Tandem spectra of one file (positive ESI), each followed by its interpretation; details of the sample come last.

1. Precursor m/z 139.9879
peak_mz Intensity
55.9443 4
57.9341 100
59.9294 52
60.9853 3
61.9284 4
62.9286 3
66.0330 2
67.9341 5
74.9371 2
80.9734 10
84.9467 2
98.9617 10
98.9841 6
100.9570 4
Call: Likely inorganic or metal-containing ion. RT 355 s.

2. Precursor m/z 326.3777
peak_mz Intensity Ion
55.0539 3 C4H7+
57.0694 7 C4H9+
58.0641 8 C3H8N+
71.0852 5 C5H11+
77.0042 3
85.1022 2
163.8356 2
180.8648 2
182.8685 2
186.2208 32 C12H28N+
187.2230 4
216.8862 3
226.8709 2
326.3775 100 C22H48N+ precursor
Call: The ion is C22H48N+. Class: Organonitrogen compounds. This scan alone may not settle the call. RT 359 s.

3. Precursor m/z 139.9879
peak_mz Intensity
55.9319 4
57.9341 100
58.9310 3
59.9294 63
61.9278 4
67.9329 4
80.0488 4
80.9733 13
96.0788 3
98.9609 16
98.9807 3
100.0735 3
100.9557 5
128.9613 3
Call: Likely inorganic or metal-containing ion. RT 360 s.

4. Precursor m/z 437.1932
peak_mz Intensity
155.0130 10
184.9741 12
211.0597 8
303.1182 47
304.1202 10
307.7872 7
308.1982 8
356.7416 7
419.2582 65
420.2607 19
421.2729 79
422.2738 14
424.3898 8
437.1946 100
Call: Ion formula probably C24H30NaO6+. This spectrum alone may not be enough to confirm it. Much of the strong signal is not assigned to this ion. RT 361 s.

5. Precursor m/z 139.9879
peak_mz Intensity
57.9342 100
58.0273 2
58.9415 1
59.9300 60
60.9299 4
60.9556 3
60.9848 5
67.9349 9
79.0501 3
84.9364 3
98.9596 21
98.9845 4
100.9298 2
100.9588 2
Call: Likely inorganic or metal-containing ion. RT 362 s.

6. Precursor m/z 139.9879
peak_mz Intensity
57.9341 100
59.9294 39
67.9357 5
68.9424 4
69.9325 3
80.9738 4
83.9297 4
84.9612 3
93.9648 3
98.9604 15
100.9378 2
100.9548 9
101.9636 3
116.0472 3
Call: Likely inorganic or metal-containing ion. RT 363 s.

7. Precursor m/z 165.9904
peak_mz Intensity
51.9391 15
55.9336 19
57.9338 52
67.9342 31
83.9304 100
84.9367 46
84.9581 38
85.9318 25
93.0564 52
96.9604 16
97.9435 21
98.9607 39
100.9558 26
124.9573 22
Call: Likely inorganic or metal-containing ion. RT 364 s.

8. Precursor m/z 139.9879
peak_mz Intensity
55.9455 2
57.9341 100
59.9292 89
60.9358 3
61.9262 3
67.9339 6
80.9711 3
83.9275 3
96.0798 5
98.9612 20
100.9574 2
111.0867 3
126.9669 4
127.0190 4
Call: Likely inorganic or metal-containing ion. RT 364 s.

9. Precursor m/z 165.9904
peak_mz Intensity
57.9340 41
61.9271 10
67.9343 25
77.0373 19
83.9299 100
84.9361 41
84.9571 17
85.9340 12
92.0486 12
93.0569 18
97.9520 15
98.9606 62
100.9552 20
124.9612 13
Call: Likely inorganic or metal-containing ion. RT 367 s.

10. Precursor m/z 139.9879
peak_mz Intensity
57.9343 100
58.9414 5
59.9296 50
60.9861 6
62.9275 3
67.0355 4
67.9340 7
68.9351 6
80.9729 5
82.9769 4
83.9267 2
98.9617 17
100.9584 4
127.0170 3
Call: Likely inorganic or metal-containing ion. RT 368 s.

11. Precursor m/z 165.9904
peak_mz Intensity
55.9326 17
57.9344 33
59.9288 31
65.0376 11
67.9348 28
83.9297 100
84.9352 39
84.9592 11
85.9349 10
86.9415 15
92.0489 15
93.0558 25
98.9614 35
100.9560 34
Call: Likely inorganic or metal-containing ion. RT 370 s.

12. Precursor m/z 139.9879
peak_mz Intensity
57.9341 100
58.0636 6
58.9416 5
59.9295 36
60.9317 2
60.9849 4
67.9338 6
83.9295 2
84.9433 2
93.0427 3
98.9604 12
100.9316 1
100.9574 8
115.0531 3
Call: Likely inorganic or metal-containing ion. RT 371 s.

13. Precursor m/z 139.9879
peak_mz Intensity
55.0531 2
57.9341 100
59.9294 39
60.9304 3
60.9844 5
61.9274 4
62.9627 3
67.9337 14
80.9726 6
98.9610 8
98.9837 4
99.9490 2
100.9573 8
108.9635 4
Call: Likely inorganic or metal-containing ion. RT 372 s.

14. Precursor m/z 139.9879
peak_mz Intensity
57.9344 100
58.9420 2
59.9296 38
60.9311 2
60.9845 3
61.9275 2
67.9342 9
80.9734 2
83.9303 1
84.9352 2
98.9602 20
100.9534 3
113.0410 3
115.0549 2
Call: Likely inorganic or metal-containing ion. RT 373 s.

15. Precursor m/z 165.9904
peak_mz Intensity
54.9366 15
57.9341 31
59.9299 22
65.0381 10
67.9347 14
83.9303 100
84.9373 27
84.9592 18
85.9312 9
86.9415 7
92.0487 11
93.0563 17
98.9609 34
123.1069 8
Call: Likely inorganic or metal-containing ion. RT 375 s.

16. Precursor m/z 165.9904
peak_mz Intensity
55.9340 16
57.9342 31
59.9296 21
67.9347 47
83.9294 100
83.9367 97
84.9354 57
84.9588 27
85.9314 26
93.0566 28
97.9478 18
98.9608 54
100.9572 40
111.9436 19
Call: Likely inorganic or metal-containing ion. RT 377 s.

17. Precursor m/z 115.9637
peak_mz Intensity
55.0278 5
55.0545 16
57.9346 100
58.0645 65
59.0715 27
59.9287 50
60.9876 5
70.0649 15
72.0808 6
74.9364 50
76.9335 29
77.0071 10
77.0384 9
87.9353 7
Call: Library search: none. No formula scored well. RT 378 s.

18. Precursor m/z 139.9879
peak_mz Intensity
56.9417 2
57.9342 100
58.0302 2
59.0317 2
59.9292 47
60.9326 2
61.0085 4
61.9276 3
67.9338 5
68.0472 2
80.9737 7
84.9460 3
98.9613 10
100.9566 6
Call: Likely inorganic or metal-containing ion. RT 380 s.

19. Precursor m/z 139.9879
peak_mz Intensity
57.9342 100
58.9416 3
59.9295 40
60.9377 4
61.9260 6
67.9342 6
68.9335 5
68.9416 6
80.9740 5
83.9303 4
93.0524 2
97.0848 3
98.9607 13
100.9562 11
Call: Likely inorganic or metal-containing ion. RT 382 s.

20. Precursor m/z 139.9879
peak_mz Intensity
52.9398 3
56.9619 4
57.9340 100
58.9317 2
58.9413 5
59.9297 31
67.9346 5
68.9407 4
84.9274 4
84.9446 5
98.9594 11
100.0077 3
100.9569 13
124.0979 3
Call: Likely inorganic or metal-containing ion. RT 385 s.

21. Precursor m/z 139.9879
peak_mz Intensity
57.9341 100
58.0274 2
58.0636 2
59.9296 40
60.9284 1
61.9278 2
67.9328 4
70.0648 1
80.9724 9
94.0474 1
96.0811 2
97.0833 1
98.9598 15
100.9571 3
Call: Likely inorganic or metal-containing ion. RT 392 s.

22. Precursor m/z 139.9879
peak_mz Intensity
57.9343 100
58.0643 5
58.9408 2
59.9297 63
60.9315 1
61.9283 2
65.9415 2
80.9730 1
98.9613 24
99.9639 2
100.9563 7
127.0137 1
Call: Likely inorganic or metal-containing ion. RT 394 s.

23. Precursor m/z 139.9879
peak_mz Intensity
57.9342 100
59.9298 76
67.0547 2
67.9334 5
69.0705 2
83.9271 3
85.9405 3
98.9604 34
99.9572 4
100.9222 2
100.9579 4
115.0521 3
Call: Likely inorganic or metal-containing ion. RT 395 s.

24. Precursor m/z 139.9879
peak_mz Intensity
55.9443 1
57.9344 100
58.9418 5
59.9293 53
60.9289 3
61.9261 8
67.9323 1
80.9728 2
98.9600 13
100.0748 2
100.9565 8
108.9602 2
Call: Likely inorganic or metal-containing ion. RT 398 s.

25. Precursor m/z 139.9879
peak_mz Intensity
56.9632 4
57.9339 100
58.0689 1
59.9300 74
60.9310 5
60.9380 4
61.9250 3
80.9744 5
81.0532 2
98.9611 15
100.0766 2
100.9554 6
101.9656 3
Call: Likely inorganic or metal-containing ion. RT 400 s.

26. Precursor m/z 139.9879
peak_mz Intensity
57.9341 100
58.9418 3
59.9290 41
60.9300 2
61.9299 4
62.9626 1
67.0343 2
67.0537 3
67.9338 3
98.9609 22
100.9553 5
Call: Likely inorganic or metal-containing ion. RT 401 s.

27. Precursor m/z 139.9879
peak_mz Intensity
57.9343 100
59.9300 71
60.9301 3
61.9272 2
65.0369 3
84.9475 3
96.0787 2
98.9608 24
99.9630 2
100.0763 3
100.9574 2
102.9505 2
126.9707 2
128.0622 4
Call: Likely inorganic or metal-containing ion. RT 402 s.

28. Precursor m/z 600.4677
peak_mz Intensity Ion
57.0691 6 C4H9+
71.0839 3
87.0423 4
89.0595 100 C4H9O2+
90.0624 6
91.0655 4
133.0854 72 C6H13O3+
134.0880 2
177.1131 18
221.1357 2
265.1620 2
327.1979 4
415.2515 12 C18H39O10+
416.2584 4
Call: Likely Polidocanol, CCCCCCCCCCCCOCCOCCOCCOCCOCCOCCOCCOCCOCCO or a close isomer (C30H62O10, [M+NH4]+). Class: Organooxygen compounds. RT 403 s.
Possible structures for C30H62O10 [M+NH4]+ (probability): Polidocanol, CCCCCCCCCCCCOCCOCCOCCOCCOCCOCCOCCOCCOCCO (0.84); something else (0.16)

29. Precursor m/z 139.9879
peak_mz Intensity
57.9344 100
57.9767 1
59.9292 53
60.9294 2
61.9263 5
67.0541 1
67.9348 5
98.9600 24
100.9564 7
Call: Likely inorganic or metal-containing ion. RT 403 s.

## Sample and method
Organism or sample type: Mus musculus
Acquired on: 1200 series LC/MSD SL
Run details: material: co-culture of fallopian tube cells and ovarian tissue in agarose; extract: acetonitrile
Project: Norepinephrine extraction from mouse ovary
